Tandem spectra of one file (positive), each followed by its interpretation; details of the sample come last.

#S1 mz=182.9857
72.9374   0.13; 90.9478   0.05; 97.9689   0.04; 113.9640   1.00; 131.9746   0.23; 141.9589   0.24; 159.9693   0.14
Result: Likely inorganic or metal-containing ion. RT 5.3 min.

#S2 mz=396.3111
72.0447   0.21 = C3H6NO+; 89.0599   0.05; 118.0501   1.00 = C4H8NO3+; 119.0534   0.06; 317.2473   0.04 = C21H33O2+ loss of C2H9NO2; 335.2560   0.05
Result: Best ion formula, uncertain: C23H42NO4+. RT 5.2 min.

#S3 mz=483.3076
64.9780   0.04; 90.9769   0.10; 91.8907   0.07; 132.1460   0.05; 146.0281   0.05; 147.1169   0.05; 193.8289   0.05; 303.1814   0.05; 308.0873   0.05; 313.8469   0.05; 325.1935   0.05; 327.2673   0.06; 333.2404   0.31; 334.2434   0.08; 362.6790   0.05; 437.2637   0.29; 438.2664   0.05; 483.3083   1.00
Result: Best ion formula, uncertain: C28H44NaO5+. A better scan would help confirm this. RT 5.1 min.

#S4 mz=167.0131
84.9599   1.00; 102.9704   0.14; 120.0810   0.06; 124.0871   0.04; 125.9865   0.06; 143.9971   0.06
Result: Likely inorganic or metal-containing ion. RT 4.9 min.

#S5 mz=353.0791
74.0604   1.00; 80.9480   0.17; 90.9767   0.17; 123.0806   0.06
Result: Low-mass fragments fit 123.0806 C8H11O+, 74.0604 C3H8NO+. RT 5.2 min.

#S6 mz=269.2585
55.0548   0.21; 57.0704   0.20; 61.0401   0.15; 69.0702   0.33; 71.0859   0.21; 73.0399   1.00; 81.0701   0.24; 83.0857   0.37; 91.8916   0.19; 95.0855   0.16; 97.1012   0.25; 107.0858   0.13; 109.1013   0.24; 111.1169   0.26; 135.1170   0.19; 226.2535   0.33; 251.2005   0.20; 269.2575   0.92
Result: Tentative formulas, best first: C16H33N2O+ (87% of fragment height). Precursor loses HNCO to 226.2535. Low-mass fragments fit 111.1169 C8H15+, 109.1013 C8H13+, 97.1012 C7H13+, 95.0855 C7H11+, 83.0857 C6H11+, 81.0701 C6H9+, 73.0399 C2H5N2O+, 71.0859 C5H11+, 69.0702 C5H9+, 57.0704 C4H9+, 55.0548 C4H7+. RT 5.0 min.

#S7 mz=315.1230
105.0336   0.19 = C7H5O+ benzoyl; 149.0598   1.00 = C9H9O2+ loss of C9H10O3; 150.0631   0.10
Result: [M+H]+ of C18H18O5, probably Diethylene glycol dibenzoate, O=C(OCCOCCOC(=O)c1ccccc1)c1ccccc1. RT 5.0 min.
Possible structures for C18H18O5 [M+H]+ (probability): 0.84 Diethylene glycol dibenzoate, O=C(OCCOCCOC(=O)c1ccccc1)c1ccccc1 | 0.16 none of these

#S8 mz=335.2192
60.0448   0.15; 67.0546   0.08 = C5H7+; 69.0702   0.05 = C5H9+; 71.0858   0.04 = C5H11+; 81.0336   0.08 = C5H5O+; 81.0700   0.12 = C6H9+; 83.0858   0.04 = C6H11+; 91.0543   0.04 = C7H7+; 91.8907   0.05; 93.0699   0.07 = C7H9+; 95.0856   0.16 = C7H11+; 99.0806   0.08 = C6H11O+; 107.0854   0.07 = C8H11+; 109.1016   0.04 = C8H13+; 121.1013   0.09 = C9H13+; 133.1016   0.04 = C10H13+; 135.1171   0.06 = C10H15+; 335.2196   1.00 = C18H32NaO4+ (precursor)
Result: Best ion formula, uncertain: C18H32NaO4+. A better scan would help confirm this. RT 5.0 min.

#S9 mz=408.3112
109.1014   0.04 = C8H13+; 133.1017   0.04 = C10H13+; 135.1173   0.04 = C10H15+; 147.1172   0.04 = C11H15+; 159.1170   0.06 = C12H15+; 213.1641   0.08 = C16H21+ loss of C8H21NO4; 227.1792   0.04; 285.2214   0.04; 319.2424   0.09 = C24H31+ loss of H11NO4; 337.2529   0.38 = C24H33O+ loss of H9NO3; 338.2561   0.11; 355.2634   1.00 = C24H35O2+ loss of 2 H2O + NH3; 356.2667   0.25; 357.2806   0.04; 373.2740   0.34 = C24H37O3+ loss of H2O + NH3; 374.2773   0.10; 408.3111   0.08 = C24H42NO4+ (precursor)
Result: [M+NH4]+ of C24H38O4; a weak lead is 7alpha-hydroxy-3-oxo-5beta-cholan-24-oate, CC(CCC(=O)O)C1CCC2C3C(O)CC4CC(=O)CCC4(C)C3CCC12C or something close to it. Class: Steroids and steroid derivatives. RT 5.0 min.
Possible structures for C24H38O4 [M+NH4]+ (probability): 0.41 7alpha-hydroxy-3-oxo-5beta-cholan-24-oate, CC(CCC(=O)O)C1CCC2C3C(O)CC4CC(=O)CCC4(C)C3CCC12C | 0.24 12alpha-hydroxy-3-oxo-5beta-cholan-24-oate, CC(CCC(=O)O)C1CCC2C3CCC4CC(=O)CCC4(C)C3CC(O)C12C | 0.06 3beta-Hydroxy-11-oxo-5beta-cholan-24-oic Acid, CC(CCC(=O)O)C1CCC2C3CCC4CC(O)CCC4(C)C3C(=O)CC12C | 0.05 CC(CCC(=O)O)C1CCC2C3CC(=O)C4CC(O)CCC4(C)C3CCC12C | 0.24 none of these

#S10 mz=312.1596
60.0448   0.06 = C2H6NO+; 69.0702   0.25 = C5H9+; 84.0809   0.08 = C5H10N+ tetrahydropyridinium (piperidine type); 86.0966   0.08 = C5H12N+; 112.0759   0.91 = C6H10NO+; 113.0793   0.08; 131.0494   0.09 = C9H7O+ loss of C10H15NO2; 141.0704   0.19 = C11H9+ loss of C8H13NO3; 164.1072   0.09 = C10H14NO+ loss of C9H8O2; 169.0649   0.61 = C12H9O+ loss of C7H13NO2; 170.0684   0.07; 197.0601   0.19 = C13H9O2+ loss of C6H13NO; 199.0758   0.27 = C13H11O2+ loss of C6H11NO; 227.0705   1.00 = C14H11O3+ loss of C5H11N; 228.0736   0.16; 277.2166   0.07; 295.2270   0.08; 312.1594   0.19 = C19H22NO3+ (precursor)
Result: [M+H]+ of C19H21NO3, probably Piperettine, O=C(C=CC=CC=Cc1ccc2c(c1)OCO2)N1CCCCC1. Class: Benzodioxoles. RT 5.1 min.
Possible structures for C19H21NO3 [M+H]+ (probability): 0.71 Piperettine, O=C(C=CC=CC=Cc1ccc2c(c1)OCO2)N1CCCCC1 | 0.29 none of these

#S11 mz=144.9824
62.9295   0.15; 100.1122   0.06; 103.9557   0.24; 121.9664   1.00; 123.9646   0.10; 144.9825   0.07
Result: Likely inorganic or metal-containing ion. RT 5.1 min.

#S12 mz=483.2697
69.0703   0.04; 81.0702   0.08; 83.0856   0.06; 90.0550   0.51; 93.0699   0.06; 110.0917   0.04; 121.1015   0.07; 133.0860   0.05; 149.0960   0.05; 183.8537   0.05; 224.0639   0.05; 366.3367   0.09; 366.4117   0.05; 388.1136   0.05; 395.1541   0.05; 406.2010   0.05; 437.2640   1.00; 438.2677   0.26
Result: Tentative formulas, best first: C24H39N2O8+ (63% of fragment height). If right, neutral C24H38N2O8, [M+H]+. Assuming C24H39N2O8+: fragment formulas: 437.2640 C23H37N2O6+, 149.0960 C10H13O+, 133.0860 C6H13O3+, 121.1015 C9H13+, 93.0699 C7H9+, 90.0550 C3H8NO2+, 83.0856 C6H11+, 81.0702 C6H9+, 69.0703 C5H9+. Precursor loses CH2O2 to 437.2640. RT 5.0 min.

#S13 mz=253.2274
55.0547   0.06 = C4H7+ loss of C11H22N2O; 57.0704   0.07 = C4H9+ loss of C11H20N2O; 60.0449   0.06 = C2H6NO+ loss of C13H23N; 69.0702   0.09 = C5H9+ loss of C10H20N2O; 73.0400   0.13 = C2H5N2O+ loss of C13H24; 81.0701   0.09 = C6H9+ loss of C9H20N2O; 87.0441   0.11; 95.0856   0.13 = C7H11+ loss of C8H18N2O; 97.1013   0.07 = C7H13+ loss of C8H16N2O; 109.1013   0.19 = C8H13+ loss of C7H16N2O; 123.1170   0.08 = C9H15+ loss of C6H14N2O; 137.1328   0.06 = C10H17+ loss of C5H12N2O; 140.1437   0.09 = C9H18N+ loss of C6H11NO; 169.1340   0.07 = C9H17N2O+ loss of C6H12; 193.1953   0.08 = C14H25+ loss of CH4N2O; 210.2223   0.15 = C14H28N+ loss of HNCO; 212.2381   0.06; 253.2276   1.00 = C15H29N2O+ (precursor)
Result: Best ion formula, uncertain: C15H29N2O+. RT 5.1 min.

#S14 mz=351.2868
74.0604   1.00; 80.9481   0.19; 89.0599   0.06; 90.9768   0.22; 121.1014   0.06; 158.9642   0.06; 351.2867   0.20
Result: Best ion formula, uncertain: C20H40NaO3+. Another ion of the same compound would help confirm this. Much of the strong signal is not assigned to this ion. RT 5.3 min.

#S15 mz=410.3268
81.0701   0.12 = C6H9+; 95.0857   0.11 = C7H11+; 107.0857   0.10 = C8H11+; 109.1013   0.09 = C8H13+; 119.0859   0.09 = C9H11+; 121.1014   0.09 = C9H13+; 135.1172   0.13 = C10H15+; 147.1171   0.09 = C11H15+; 149.1328   0.11 = C11H17+; 161.1327   0.10 = C12H17+; 175.1485   0.08 = C13H19+; 215.1799   0.10 = C16H23+ loss of C8H21NO4; 338.2560   0.24; 339.2697   0.11 = C24H35O+ loss of H9NO3; 356.2669   0.55; 357.2796   1.00 = C24H37O2+ loss of 2 H2O + NH3; 358.2826   0.29; 374.2778   0.21
Result: [M+NH4]+ of C24H40O4; probably Deoxycholic acid, CC(CCC(=O)O)C1CCC2C3CCC4CC(O)CCC4(C)C3CC(O)C12C or a near isomer. Class: Steroids and steroid derivatives. RT 5.0 min.
Possible structures for C24H40O4 [M+NH4]+ (probability): 0.40 Deoxycholic acid, CC(CCC(=O)O)C1CCC2C3CCC4CC(O)CCC4(C)C3CC(O)C12C | 0.08 Hyodeoxycholic acid, CC(CCC(=O)O)C1CCC2C3CC(O)C4CC(O)CCC4(C)C3CCC12C | 0.08 ChenoDeoxyCholic acid, CC(CCC(=O)O)C1CCC2C3C(O)CC4CC(O)CCC4(C)C3CCC12C | 0.04 CC(CCC(=O)O)C1CCC2C3CCC4CC(O)CCC4(C)C3C(O)CC12C | 0.04 11beta,12beta-Dihydroxy-5beta-cholan-24-oic Acid, CC(CCC(=O)O)C1CCC2C3CCC4CCCCC4(C)C3C(O)C(O)C12C | 0.36 none of these

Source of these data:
Sample origin: Homo sapiens
MS platform: Q Exactive
Study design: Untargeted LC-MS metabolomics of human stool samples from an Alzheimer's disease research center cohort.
Sample metadata: material: stool
Study: U19 Stanford ADRC Samples
